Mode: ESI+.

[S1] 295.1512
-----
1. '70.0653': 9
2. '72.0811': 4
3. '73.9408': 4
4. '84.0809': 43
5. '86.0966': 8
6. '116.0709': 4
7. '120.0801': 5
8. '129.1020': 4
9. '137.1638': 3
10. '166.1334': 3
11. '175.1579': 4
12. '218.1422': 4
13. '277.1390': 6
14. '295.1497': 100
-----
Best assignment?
Ranked ion formulas (unconfirmed): C12H19N6O3+ 0.87. The first would be C12H18N6O3 as [M+H]+. Under C12H19N6O3+: fragments: 166.1334 C9H16N3+, 129.1020 C6H13N2O+, 120.0801 C8H10N+, 116.0709 C5H10NO2+, 86.0966 C5H12N+, 84.0809 C5H10N+, 72.0811 C4H10N+, 70.0653 C4H8N+. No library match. Eluted at 2.5 min.

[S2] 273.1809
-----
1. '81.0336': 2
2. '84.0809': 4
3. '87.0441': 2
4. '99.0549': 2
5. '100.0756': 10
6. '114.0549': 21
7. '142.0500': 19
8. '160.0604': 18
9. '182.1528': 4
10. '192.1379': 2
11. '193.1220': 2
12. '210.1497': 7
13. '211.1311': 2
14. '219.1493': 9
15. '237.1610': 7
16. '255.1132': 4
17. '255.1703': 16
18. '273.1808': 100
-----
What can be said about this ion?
Tentative composition C13H25N2O4+. Eluted at 2.5 min.
Peak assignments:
- 81.0336 = C5H5O+
- 84.0809 = C5H10N+
- 87.0441 = C4H7O2+
- 99.0549 = C4H7N2O+
- 100.0756 = C5H10NO+
- 114.0549 = C5H8NO2+
- 142.0500 = C6H8NO3+
- 160.0604 = C6H10NO4+
- 192.1379 = C12H18NO+ (loss of CH7NO3)
- 193.1220 = C12H17O2+ (loss of CH8N2O2)
- 210.1497 = C12H20NO2+ (loss of CH5NO2)
- 219.1493 = C13H19N2O+ (loss of 3 H2O)
- 255.1703 = C13H23N2O3+ (loss of H2O)
- 273.1808 = C13H25N2O4+ precursor

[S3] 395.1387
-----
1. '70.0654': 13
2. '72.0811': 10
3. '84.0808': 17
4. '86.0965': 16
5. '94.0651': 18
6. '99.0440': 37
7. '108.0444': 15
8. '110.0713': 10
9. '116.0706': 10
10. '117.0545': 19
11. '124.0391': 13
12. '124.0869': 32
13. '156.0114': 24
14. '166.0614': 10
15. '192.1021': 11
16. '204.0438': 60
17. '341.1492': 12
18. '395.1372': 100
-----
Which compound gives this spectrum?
C17H23N4O5S+; most likely C17H22N4O5S as [M+H]+. No structure assigned. Class: Benzene and substituted derivatives. A better scan would help confirm this. Eluted at 2.5 min.
Peak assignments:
- 70.0654 = C4H8N+
- 72.0811 = C4H10N+
- 84.0808 = C5H10N+
- 86.0965 = C5H12N+
- 94.0651 = C6H8N+
- 99.0440 = C5H7O2+
- 108.0444 = C6H6NO+
- 110.0713 = C5H8N3+
- 116.0706 = C5H10NO2+
- 117.0545 = C5H9O3+
- 124.0391 = C6H6NO2+
- 124.0869 = C6H10N3+
- 156.0114 = C6H6NO2S+
- 166.0614 = C7H8N3O2+
- 192.1021 = C11H14NO2+
- 395.1372 = C17H23N4O5S+ precursor

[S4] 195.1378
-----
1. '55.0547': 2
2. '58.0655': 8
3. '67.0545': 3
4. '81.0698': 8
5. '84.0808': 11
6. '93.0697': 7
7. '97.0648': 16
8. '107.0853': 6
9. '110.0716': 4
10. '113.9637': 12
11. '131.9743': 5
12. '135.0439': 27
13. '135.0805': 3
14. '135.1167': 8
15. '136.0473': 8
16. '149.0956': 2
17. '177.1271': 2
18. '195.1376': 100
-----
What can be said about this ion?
Precursor loses C2H4O2 to 135.1167. By mass alone: 135.1167 C10H15+, 135.0805 C9H11O+, 107.0853 C8H11+, 97.0648 C6H9O+, 93.0697 C7H9+, 81.0698 C6H9+, 67.0545 C5H7+, 58.0655 C3H8N+, 55.0547 C4H7+. No confident formula. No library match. Eluted at 2.4 min.

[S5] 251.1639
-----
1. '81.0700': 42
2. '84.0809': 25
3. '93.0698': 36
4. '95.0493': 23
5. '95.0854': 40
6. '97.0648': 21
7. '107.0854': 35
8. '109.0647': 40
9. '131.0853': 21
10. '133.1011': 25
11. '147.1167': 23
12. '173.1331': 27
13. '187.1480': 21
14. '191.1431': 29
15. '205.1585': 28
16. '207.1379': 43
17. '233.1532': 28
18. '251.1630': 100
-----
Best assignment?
Precursor loses H2O to 233.1532, CH2O2 to 205.1585, C2H4O2 to 191.1431, CH2O2 + H2O to 187.1480. By mass alone: 173.1331 C13H17+, 147.1167 C11H15+, 133.1011 C10H13+, 131.0853 C10H11+, 109.0647 C7H9O+, 107.0854 C8H11+, 97.0648 C6H9O+, 95.0854 C7H11+, 95.0493 C6H7O+, 93.0698 C7H9+, 84.0809 C5H10N+, 81.0700 C6H9+. Often a marker: 84.0809 (lysine or pipecolate immonium); isomers are possible. No confident formula. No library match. Eluted at 2.3 min.

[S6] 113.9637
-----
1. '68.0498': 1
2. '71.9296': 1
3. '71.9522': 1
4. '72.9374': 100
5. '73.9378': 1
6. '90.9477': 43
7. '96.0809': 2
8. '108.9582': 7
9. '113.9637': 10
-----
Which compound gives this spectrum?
Likely iron adduct ion: FeC2H4NO+. Eluted at 2.4 min.

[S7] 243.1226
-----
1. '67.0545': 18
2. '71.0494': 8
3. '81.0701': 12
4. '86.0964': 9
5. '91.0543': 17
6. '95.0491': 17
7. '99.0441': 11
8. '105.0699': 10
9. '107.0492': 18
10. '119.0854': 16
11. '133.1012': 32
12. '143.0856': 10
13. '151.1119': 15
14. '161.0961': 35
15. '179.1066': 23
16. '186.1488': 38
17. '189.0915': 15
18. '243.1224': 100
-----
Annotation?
Precursor loses 3 H2O to 189.0915, CH2O2 + H2O to 179.1066, C6H10O5 to 81.0701. By mass alone: 151.1119 C10H15O+, 133.1012 C10H13+, 119.0854 C9H11+, 107.0492 C7H7O+, 105.0699 C8H9+, 99.0441 C5H7O2+, 95.0491 C6H7O+, 91.0543 C7H7+, 86.0964 C5H12N+, 81.0701 C6H9+, 71.0494 C4H7O+, 67.0545 C5H7+. Often a marker: 91.0543 (benzyl or tropylium), 86.0964 (leucine or isoleucine immonium); isomers are possible. No confident formula. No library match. Eluted at 2.4 min.

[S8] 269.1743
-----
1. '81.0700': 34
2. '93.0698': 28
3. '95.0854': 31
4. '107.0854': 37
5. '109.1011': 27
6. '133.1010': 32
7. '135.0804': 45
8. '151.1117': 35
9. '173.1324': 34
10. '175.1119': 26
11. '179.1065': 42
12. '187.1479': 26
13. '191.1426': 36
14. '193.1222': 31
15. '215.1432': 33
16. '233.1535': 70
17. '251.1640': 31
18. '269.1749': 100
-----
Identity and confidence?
Precursor loses H2O to 251.1640, 2 H2O to 233.1535, 3 H2O to 215.1432. By mass alone: 151.1117 C10H15O+, 135.0804 C9H11O+, 133.1010 C10H13+, 109.1011 C8H13+, 107.0854 C8H11+, 95.0854 C7H11+, 93.0698 C7H9+, 81.0700 C6H9+. No confident formula. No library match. Eluted at 2.3 min.

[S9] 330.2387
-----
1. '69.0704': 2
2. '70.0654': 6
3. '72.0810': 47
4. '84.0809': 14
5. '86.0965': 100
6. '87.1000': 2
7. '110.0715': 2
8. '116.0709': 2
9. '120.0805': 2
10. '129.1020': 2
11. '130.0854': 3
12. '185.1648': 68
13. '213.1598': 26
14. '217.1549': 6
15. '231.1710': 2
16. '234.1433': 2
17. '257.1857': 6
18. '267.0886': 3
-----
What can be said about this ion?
C16H32N3O4+; most likely C16H31N3O4 as [M+H]+. No structure assigned. Eluted at 2.4 min.
Possible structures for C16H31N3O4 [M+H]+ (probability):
- Leu-Val-Val, CC(C)CC(N)C(=O)NC(C(=O)NC(C(=O)O)C(C)C)C(C)C (0.11)
- Ile-Val-Val, CCC(C)C(N)C(=O)NC(C(=O)NC(C(=O)O)C(C)C)C(C)C (0.05)
- Val-Ile-Val, CCC(C)C(NC(=O)C(N)C(C)C)C(=O)NC(C(=O)O)C(C)C (0.05)
- Val-Leu-Val, CC(C)CC(NC(=O)C(N)C(C)C)C(=O)NC(C(=O)O)C(C)C (0.03)
- other (0.76)
Peak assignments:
- 70.0654 = C4H8N+
- 72.0810 = C4H10N+
- 84.0809 = C5H10N+
- 86.0965 = C5H12N+
- 185.1648 = C10H21N2O+
- 213.1598 = C11H21N2O2+
- 217.1549 = C10H21N2O3+
- 257.1857 = C13H25N2O3+ (loss of C3H7NO)

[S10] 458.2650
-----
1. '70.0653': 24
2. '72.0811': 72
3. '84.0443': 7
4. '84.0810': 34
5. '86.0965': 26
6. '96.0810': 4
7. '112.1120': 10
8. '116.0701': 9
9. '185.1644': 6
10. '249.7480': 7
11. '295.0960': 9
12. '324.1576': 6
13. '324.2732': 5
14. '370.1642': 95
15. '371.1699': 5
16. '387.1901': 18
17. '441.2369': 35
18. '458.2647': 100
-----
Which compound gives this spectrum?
C25H36N3O5+; most likely C25H35N3O5 as [M+H]+. No structure assigned. A better scan would help confirm this. Eluted at 2.5 min.
Peak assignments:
- 70.0653 = C4H8N+
- 72.0811 = C4H10N+
- 84.0443 = C4H6NO+
- 84.0810 = C5H10N+
- 86.0965 = C5H12N+
- 96.0810 = C6H10N+
- 112.1120 = C7H14N+
- 116.0701 = C5H10NO2+
- 185.1644 = C10H21N2O+
- 370.1642 = C21H24NO5+ (loss of C4H12N2)
- 387.1901 = C21H27N2O5+ (loss of C4H9N)
- 441.2369 = C25H33N2O5+ (loss of NH3)
- 458.2647 = C25H36N3O5+ precursor

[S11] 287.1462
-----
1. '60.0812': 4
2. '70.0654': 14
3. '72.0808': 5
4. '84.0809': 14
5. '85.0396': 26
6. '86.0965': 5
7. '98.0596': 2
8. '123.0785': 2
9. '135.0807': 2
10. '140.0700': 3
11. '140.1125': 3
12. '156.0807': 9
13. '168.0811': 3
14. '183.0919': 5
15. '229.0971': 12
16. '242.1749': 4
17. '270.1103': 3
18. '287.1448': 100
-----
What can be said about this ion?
By mass alone: 135.0807 C9H11O+, 86.0965 C5H12N+, 85.0396 C3H5N2O+, 84.0809 C5H10N+, 72.0808 C4H10N+, 70.0654 C4H8N+, 60.0812 C3H10N+. Often a marker: 86.0965 (leucine or isoleucine immonium), 84.0809 (lysine or pipecolate immonium), 70.0654 (proline immonium); isomers are possible. Ranked ion formulas (unconfirmed): C10H19N6O4+ 0.09. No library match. Eluted at 2.5 min.

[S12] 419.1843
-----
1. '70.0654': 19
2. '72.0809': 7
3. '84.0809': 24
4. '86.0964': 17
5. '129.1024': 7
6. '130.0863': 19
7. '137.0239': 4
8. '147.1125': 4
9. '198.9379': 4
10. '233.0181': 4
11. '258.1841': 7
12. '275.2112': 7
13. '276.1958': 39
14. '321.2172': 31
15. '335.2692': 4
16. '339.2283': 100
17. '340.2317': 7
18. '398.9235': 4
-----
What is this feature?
Precursor loses SO3 to 339.2283. Ranked ion formulas (unconfirmed): C18H31N2O7S+ 0.58. Under C18H31N2O7S+: fragment formulas: 339.2283 C18H31N2O4+, 321.2172 C18H29N2O3+, 276.1958 C17H26NO2+, 275.2112 C17H27N2O+, 147.1125 C6H15N2O2+, 130.0863 C6H12NO2+, 129.1024 C6H13N2O+, 86.0964 C5H12N+, 84.0809 C5H10N+, 72.0809 C4H10N+, 70.0654 C4H8N+. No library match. Eluted at 2.5 min.

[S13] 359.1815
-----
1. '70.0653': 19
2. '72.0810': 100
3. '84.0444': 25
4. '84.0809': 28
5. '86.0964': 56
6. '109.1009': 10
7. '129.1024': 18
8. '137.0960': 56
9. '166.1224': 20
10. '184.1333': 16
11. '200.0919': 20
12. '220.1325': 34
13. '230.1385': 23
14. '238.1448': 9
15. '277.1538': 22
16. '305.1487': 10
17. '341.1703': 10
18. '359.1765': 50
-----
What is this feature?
Tentative composition C16H27N2O7+. Eluted at 2.3 min.
Peak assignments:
- 70.0653 = C4H8N+
- 72.0810 = C4H10N+
- 84.0444 = C4H6NO+
- 84.0809 = C5H10N+
- 86.0964 = C5H12N+
- 109.1009 = C8H13+
- 129.1024 = C6H13N2O+
- 137.0960 = C9H13O+
- 166.1224 = C10H16NO+
- 184.1333 = C10H18NO2+
- 200.0919 = C9H14NO4+
- 220.1325 = C13H18NO2+
- 230.1385 = C11H20NO4+
- 238.1448 = C13H20NO3+
- 277.1538 = C15H21N2O3+ (loss of CH6O4)
- 305.1487 = C16H21N2O4+ (loss of 3 H2O)
- 341.1703 = C16H25N2O6+ (loss of H2O)

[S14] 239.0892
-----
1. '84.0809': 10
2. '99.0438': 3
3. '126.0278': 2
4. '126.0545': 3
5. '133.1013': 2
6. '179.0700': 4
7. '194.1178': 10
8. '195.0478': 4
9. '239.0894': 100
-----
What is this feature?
By mass alone: 99.0438 C5H7O2+, 84.0809 C5H10N+. Often a marker: 84.0809 (lysine or pipecolate immonium); isomers are possible. No confident formula. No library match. Eluted at 2.4 min.

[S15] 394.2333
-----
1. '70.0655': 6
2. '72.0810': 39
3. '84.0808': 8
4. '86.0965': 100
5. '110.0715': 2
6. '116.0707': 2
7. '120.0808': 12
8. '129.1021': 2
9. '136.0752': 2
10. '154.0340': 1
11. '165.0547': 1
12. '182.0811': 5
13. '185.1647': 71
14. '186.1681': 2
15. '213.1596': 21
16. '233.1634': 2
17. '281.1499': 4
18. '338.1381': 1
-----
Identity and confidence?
Tentatively Leu-Val-Tyr, CC(C)CC(N)C(=O)NC(C(=O)NC(Cc1ccc(O)cc1)C(=O)O)C(C)C or a related isomer (C20H31N3O5, [M+H]+). Class: Polypeptides. Eluted at 2.4 min.
Possible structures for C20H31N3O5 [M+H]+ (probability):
- Leu-Val-Tyr, CC(C)CC(N)C(=O)NC(C(=O)NC(Cc1ccc(O)cc1)C(=O)O)C(C)C (0.41)
- Ile-Val-Tyr, CCC(C)C(N)C(=O)NC(C(=O)NC(Cc1ccc(O)cc1)C(=O)O)C(C)C (0.12)
- other (0.47)
Peak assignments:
- 70.0655 = C4H8N+
- 72.0810 = C4H10N+
- 84.0808 = C5H10N+
- 86.0965 = C5H12N+
- 120.0808 = C8H10N+
- 182.0811 = C9H12NO3+
- 185.1647 = C10H21N2O+
- 213.1596 = C11H21N2O2+
- 281.1499 = C14H21N2O4+

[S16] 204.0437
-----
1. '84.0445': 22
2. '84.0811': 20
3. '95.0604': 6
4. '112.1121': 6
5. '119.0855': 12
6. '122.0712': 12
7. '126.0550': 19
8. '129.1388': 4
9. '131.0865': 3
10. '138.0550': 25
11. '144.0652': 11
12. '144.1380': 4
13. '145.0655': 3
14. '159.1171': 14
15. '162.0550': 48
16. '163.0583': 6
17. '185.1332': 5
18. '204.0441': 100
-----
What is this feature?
Tentative composition C6H10N3O3S+. A better scan would help confirm this. Eluted at 2.4 min.

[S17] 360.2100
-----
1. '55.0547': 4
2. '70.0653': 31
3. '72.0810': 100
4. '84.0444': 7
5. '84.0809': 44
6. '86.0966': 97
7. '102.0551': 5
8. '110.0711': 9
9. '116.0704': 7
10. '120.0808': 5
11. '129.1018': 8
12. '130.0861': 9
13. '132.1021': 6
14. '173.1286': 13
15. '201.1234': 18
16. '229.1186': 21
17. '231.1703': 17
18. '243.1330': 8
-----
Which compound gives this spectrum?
By mass alone: 173.1286 C8H17N2O2+, 132.1021 C6H14NO2+, 130.0861 C6H12NO2+, 120.0808 C8H10N+, 116.0704 C5H10NO2+, 110.0711 C5H8N3+, 86.0966 C5H12N+, 84.0809 C5H10N+, 84.0444 C4H6NO+, 72.0810 C4H10N+, 70.0653 C4H8N+. Often a marker: 86.0966 (leucine or isoleucine immonium), 84.0809 (lysine or pipecolate immonium), 70.0653 (proline immonium); isomers are possible. No confident formula. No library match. Eluted at 2.4 min.

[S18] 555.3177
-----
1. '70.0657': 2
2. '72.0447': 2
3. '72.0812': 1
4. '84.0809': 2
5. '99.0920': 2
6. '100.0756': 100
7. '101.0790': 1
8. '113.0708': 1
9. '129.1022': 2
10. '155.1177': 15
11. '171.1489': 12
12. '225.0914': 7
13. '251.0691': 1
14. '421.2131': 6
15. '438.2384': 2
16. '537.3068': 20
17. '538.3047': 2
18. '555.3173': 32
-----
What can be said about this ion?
Tentative composition C30H43N4O6+. A better scan would help confirm this. Eluted at 2.5 min.
Peak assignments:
- 100.0756 = C5H10NO+
- 155.1177 = C8H15N2O+
- 171.1489 = C9H19N2O+
- 225.0914 = C15H13O2+
- 421.2131 = C25H29N2O4+
- 537.3068 = C30H41N4O5+ (loss of H2O)
- 555.3173 = C30H43N4O6+ precursor

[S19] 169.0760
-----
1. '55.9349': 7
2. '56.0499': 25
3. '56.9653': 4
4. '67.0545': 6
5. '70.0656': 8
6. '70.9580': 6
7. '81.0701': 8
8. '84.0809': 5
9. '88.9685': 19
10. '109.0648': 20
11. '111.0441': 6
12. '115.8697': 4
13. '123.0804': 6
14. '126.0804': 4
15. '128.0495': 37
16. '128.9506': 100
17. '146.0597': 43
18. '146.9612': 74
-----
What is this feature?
Likely calcium adduct ion: CaC5H13N4+. A better scan would help confirm this. Eluted at 2.3 min.

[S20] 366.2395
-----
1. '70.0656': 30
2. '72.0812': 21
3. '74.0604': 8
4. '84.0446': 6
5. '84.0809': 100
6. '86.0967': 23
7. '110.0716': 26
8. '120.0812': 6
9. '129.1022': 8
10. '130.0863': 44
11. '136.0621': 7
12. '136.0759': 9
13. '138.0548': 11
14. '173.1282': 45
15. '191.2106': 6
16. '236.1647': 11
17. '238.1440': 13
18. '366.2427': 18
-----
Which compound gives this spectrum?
By mass alone: 138.0548 C7H8NO2+, 136.0759 C8H10NO+, 130.0863 C6H12NO2+, 129.1022 C6H13N2O+, 120.0812 C8H10N+, 86.0967 C5H12N+, 84.0809 C5H10N+, 84.0446 C4H6NO+, 74.0604 C3H8NO+, 72.0812 C4H10N+, 70.0656 C4H8N+. Often a marker: 86.0967 (leucine or isoleucine immonium), 84.0809 (lysine or pipecolate immonium), 70.0656 (proline immonium); isomers are possible. Ranked ion formulas (unconfirmed): C19H32N3O4+ 0.09. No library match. Eluted at 2.5 min.

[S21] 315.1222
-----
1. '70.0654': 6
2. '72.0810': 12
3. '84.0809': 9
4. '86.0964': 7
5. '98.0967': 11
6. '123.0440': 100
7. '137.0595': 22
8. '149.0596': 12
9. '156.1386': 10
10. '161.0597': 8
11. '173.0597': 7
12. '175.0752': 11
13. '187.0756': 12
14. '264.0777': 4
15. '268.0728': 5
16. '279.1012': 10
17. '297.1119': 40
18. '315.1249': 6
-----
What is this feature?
C18H19O5+; most likely C18H18O5 as [M+H]+. No structure assigned. Eluted at 2.4 min.
Peak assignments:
- 123.0440 = C7H7O2+
- 137.0595 = C8H9O2+
- 149.0596 = C9H9O2+
- 161.0597 = C10H9O2+
- 173.0597 = C11H9O2+
- 175.0752 = C11H11O2+
- 187.0756 = C12H11O2+
- 279.1012 = C18H15O3+ (loss of 2 H2O)
- 297.1119 = C18H17O4+ (loss of H2O)
- 315.1249 = C18H19O5+ precursor

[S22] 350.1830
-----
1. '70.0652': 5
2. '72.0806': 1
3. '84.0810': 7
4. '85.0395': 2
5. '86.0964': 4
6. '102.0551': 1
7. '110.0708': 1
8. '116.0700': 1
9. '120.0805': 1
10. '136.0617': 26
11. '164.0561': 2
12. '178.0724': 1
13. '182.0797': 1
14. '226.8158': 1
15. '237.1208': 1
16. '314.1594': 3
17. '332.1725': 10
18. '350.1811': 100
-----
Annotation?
Precursor loses H2O to 332.1725. By mass alone: 136.0617 C5H6N5+, 120.0805 C8H10N+, 86.0964 C5H12N+, 85.0395 C3H5N2O+, 84.0810 C5H10N+, 70.0652 C4H8N+. Often a marker: 136.0617 (protonated adenine), 86.0964 (leucine or isoleucine immonium), 84.0810 (lysine or pipecolate immonium); isomers are possible. No confident formula. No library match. Eluted at 2.4 min.

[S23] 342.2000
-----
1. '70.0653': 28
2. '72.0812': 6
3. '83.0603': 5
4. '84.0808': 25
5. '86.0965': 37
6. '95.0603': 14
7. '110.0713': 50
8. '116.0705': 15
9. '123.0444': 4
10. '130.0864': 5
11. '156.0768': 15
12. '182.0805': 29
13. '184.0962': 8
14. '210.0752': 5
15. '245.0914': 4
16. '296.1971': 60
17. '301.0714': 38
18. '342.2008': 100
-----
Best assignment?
By mass alone: 130.0864 C6H12NO2+, 123.0444 C7H7O2+, 116.0705 C5H10NO2+, 110.0713 C5H8N3+, 95.0603 C5H7N2+, 86.0965 C5H12N+, 84.0808 C5H10N+, 83.0603 C4H7N2+, 72.0812 C4H10N+, 70.0653 C4H8N+. Often a marker: 110.0713 (histidine immonium), 86.0965 (leucine or isoleucine immonium), 84.0808 (lysine or pipecolate immonium); isomers are possible. No confident formula. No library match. Eluted at 2.4 min.

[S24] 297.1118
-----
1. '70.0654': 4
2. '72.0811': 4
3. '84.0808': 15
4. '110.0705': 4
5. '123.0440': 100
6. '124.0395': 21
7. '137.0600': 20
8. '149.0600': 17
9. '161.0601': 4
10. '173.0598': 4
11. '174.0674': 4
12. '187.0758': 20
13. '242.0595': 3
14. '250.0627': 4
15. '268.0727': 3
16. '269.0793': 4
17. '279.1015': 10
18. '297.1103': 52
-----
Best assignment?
By mass alone: 137.0600 C8H9O2+, 124.0395 C6H6NO2+, 123.0440 C7H7O2+, 84.0808 C5H10N+. Often a marker: 84.0808 (lysine or pipecolate immonium); isomers are possible. No confident formula. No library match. Eluted at 2.4 min.

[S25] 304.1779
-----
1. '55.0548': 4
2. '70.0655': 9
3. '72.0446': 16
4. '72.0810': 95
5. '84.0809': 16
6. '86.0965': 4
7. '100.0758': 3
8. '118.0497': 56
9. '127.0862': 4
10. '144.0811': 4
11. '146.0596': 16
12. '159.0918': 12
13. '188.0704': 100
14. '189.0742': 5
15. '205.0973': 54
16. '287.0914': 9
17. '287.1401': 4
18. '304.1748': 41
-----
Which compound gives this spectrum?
By mass alone: 159.0918 C10H11N2+, 84.0809 C5H10N+, 72.0810 C4H10N+, 72.0446 C3H6NO+, 70.0655 C4H8N+. Often a marker: 84.0809 (lysine or pipecolate immonium); isomers are possible. No confident formula. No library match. Eluted at 2.4 min.

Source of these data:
Species: Mus musculus
Acquired on: Q Exactive
Extract: methanol-water (1:1)
Time: necropsy
Latitude and longitude as deposited: 42.06 N, 87.67 W
Material: stool
Treatment: MV
Method: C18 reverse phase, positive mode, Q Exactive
Strain: C57BL/6N
Sleep: sleep deprivation
Study: ONR Primary - Stool
Tags: sleep, GNPS, ONR, Stool, Metabolomics
